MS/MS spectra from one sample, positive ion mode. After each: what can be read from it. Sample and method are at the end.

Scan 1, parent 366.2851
INTENSE, 30-100%: [154.1228 [C9H16NO+] 172.1333 [C9H18NO2+] 199.1329 [C11H19O3+] 213.1485]
MODERATE, 10-30%: [81.0701 [C6H9+] 85.0650 [C5H9O+] 93.0700 [C7H9+] 95.0856 [C7H11+] 107.0856 [C8H11+] 109.1013 [C8H13+] 119.0856 [C9H11+] 137.0963 [C9H13O+] 149.0599 [C9H9O2+] 153.0913 [C9H13O2+] 191.0835 212.1646]
FAINT, 0-10%: [79.0545 [C6H7+] 91.0543 [C7H7+] 103.0754 [C5H11O2+] 136.1122 [C9H14N+] 141.0910 [C8H13O2+] 243.1588]
Call: Tentative composition C18H40NO6+. Another ion of the same compound would help confirm this. (p = 0.81). RT 9.4 min.

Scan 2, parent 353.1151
INTENSE, 30-100%: [103.0754 [C5H11O2+]]
MODERATE, 10-30%: [251.0469 [C12H12O4P+]]
Call: C17H22O6P+; most likely C17H21O6P as [M+H]+. No structure assigned. Class: Organic phosphoric acids and derivatives. (p = 0.74). RT 9.3 min.
Candidates for C17H21O6P [M+H]+, with the chance of each: 0.18 COCCOCCOP(=O)(Oc1ccccc1)Oc1ccccc1 (in silico) | 0.82 other

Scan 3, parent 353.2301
INTENSE, 30-100%: [103.0754 [C5H11O2+]]
MODERATE, 10-30%: [251.0469 353.2302 [precursor]]
Call: C18H34NaO5+; most likely C18H34O5 as [M+Na]+. No structure assigned. A better scan would help confirm this. (p = 0.71). RT 9.2 min.

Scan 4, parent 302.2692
INTENSE, 30-100%: [113.0598 [C6H9O2+] 116.0707 [C5H10NO2+] 302.2688 [precursor]]
MODERATE, 10-30%: [102.0550 [C4H8NO2+] 114.0631]
FAINT, 0-10%: [81.0700 86.0602 93.0699 [C7H9+] 95.0855 [C7H11+] 107.0856 [C8H11+] 224.2375 249.1851 267.1957 284.2010 284.2601]
Call: Likely CCCCCCCCCCCCCNC(C(=O)O)C(C)O or a close isomer (C17H35NO3, [M+H]+). (p = 0.77). RT 9.3 min.

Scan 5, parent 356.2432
INTENSE, 30-100%: [209.1172 [C12H17O3+] 237.1122 255.1227 [C13H19O5+] 311.1852 [C17H27O5+ loss of C2H7N]]
MODERATE, 10-30%: [133.0284 [C8H5O2+] 153.0910 [C9H13O2+] 293.1748 [C17H25O4+ loss of C2H9NO]]
FAINT, 0-10%: [93.0699 [C7H9+] 95.0855 [C7H11+] 103.0754 [C5H11O2+] 111.0804 [C7H11O+] 133.1012 141.0910 149.0597 [C9H9O2+] 151.1117 153.0550 161.0960 [C11H13O+] 171.1016 [C9H15O3+] 177.0547 [C10H9O3+] 181.0496 199.0731]
Call: C19H34NO5+; most likely C19H30O5 as [M+NH4]+. No structure assigned. (p = 0.84). RT 9.4 min.

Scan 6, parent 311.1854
INTENSE, 30-100%: [209.1172 [C12H17O3+] 237.1122 [C13H17O4+ loss of C4H10O]]
MODERATE, 10-30%: [255.1227 [C13H19O5+ loss of C4H8]]
FAINT, 0-10%: [103.0753 [C5H11O2+] 111.0440 [C6H7O2+] 153.0546 [C8H9O3+] 181.0495 [C9H9O4+] 181.1222 191.1066 [C12H15O2+] 293.1747 [C17H25O4+ loss of H2O] 311.1850 [precursor]]
Call: Tentative composition C17H27O5+. (p = 0.83). RT 9.4 min.

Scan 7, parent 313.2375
INTENSE, 30-100%: [81.0701 [C6H9+] 85.1013 [C6H13+] 93.0699 [C7H9+] 95.0856 [C7H11+] 97.0649 [C6H9O+] 97.1013 [C7H13+] 105.0699 [C8H9+] 107.0856 [C8H11+] 109.1012 [C8H13+] 113.0962 [C7H13O+] 119.0856 [C9H11+] 121.1013 123.0806 [C8H11O+] 125.0962 [C8H13O+] 131.0855 [C10H11+] 133.1012 [C10H13+] 135.1168 [C10H15+] 155.1069 [C9H15O2+] 170.1178 187.0754 277.2164 [C18H29O2+ loss of 2 H2O] 295.2310]
Call: Ion formula C18H33O4+; adduct and structure open. (p = 1.00). RT 9.2 min.

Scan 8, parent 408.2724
INTENSE, 30-100%: [149.0599 [C9H9O2+] 164.1072 [C10H14NO+] 376.2462 [C20H35NNaO4+ loss of CH4O] 408.2741 [precursor]]
MODERATE, 10-30%: [147.0805 [C10H11O+] 181.0859 [C10H13O3+]]
FAINT, 0-10%: [85.0650 [C5H9O+] 93.0700 [C7H9+] 107.0856 [C8H11+] 139.1118 [C9H15O+] 153.0911 [C9H13O2+] 157.1225 [C9H17O2+] 165.0912 [C10H13O2+] 174.9529 194.1151 [C9H17NNaO2+] 199.1328 [C11H19O3+] 201.1484 [C11H21O3+] 207.1591 [C10H23O4+] 217.9949 226.1801 [C13H24NO2+] 236.1623 [C12H23NNaO2+] 271.1907 [C15H27O4+]]
Call: Tentative composition C21H39NNaO5+. A better scan would help confirm this. (p = 0.68). RT 9.3 min.

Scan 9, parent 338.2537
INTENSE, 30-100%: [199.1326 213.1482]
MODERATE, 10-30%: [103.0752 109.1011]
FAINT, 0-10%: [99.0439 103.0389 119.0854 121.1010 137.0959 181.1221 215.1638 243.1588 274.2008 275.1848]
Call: C16H36NO6+; most likely C16H32O6 as [M+NH4]+. No structure assigned. Some main peaks are unassigned, so the spectrum may be mixed. RT 9.3 min.

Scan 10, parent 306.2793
INTENSE, 30-100%: [130.1591 [C8H20N+] 177.1274 [C12H17O+] 306.2791 [precursor]]
MODERATE, 10-30%: [199.1329 213.1485]
FAINT, 0-10%: [119.0855 137.0961 [C9H13O+]]
Call: C20H36NO+; most likely C20H35NO as [M+H]+. No structure assigned. (p = 0.82). RT 9.3 min.

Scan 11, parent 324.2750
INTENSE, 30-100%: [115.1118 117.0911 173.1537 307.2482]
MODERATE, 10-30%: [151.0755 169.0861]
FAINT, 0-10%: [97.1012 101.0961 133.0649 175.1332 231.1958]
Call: Mass differences fit NH3 to 307.2482. Low-mass fragments fit 117.0911 C6H13O2+, 115.1118 C7H15O+, 101.0961 C6H13O+, 97.1012 C7H13+. No confident formula. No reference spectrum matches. RT 9.2 min.

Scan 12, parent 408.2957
INTENSE, 30-100%: [85.0649 [C5H9O+] 93.0699 [C7H9+] 107.0855 [C8H11+] 135.0805 [C9H11O+] 153.0911 [C9H13O2+] 207.1592 [C10H23O4+] 376.2461]
MODERATE, 10-30%: [79.0545 [C6H7+] 89.0598 [C4H9O2+] 109.0648 [C7H9O+] 151.0967 [C6H15O4+]]
FAINT, 0-10%: [81.0701 [C6H9+] 91.0542 97.0648 111.0805 [C7H11O+] 117.0699 [C9H9+] 133.0859 [C6H13O3+] 145.1224 [C8H17O2+] 149.0598 [C9H9O2+] 171.1024 181.0858 236.1624]
Call: C20H42NO7+; most likely C20H38O7 as [M+NH4]+. No structure assigned. (p = 0.84). RT 9.3 min.

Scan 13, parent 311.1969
INTENSE, 30-100%: [209.1173 [C12H17O3+] 237.1122 [C13H17O4+ loss of C3H10N2]]
MODERATE, 10-30%: [255.1228]
FAINT, 0-10%: [103.0754 [C5H11O2+] 111.0440 [C6H7O2+] 153.0547 [C8H9O3+] 181.0496 [C9H9O4+] 181.1223 191.1067 [C12H15O2+] 199.0732 293.1748]
Call: Tentative composition C16H27N2O4+. Another ion of the same compound would help confirm this. (p = 0.78). RT 9.4 min.

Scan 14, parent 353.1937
INTENSE, 30-100%: [103.0754 [C5H11O2+]]
MODERATE, 10-30%: [251.0469 353.1926 [precursor]]
Call: Tentative composition C17H30NaO6+. Another ion of the same compound would help confirm this. (p = 0.71). RT 9.3 min.

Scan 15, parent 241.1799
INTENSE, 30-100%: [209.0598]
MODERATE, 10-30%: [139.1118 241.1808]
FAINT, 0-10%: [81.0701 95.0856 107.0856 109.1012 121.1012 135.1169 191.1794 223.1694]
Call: C14H25O3+; most likely C14H24O3 as [M+H]+. No structure assigned. RT 9.3 min.

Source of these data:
Source given for the study: environmental samples
MS platform: Q Exactive
Study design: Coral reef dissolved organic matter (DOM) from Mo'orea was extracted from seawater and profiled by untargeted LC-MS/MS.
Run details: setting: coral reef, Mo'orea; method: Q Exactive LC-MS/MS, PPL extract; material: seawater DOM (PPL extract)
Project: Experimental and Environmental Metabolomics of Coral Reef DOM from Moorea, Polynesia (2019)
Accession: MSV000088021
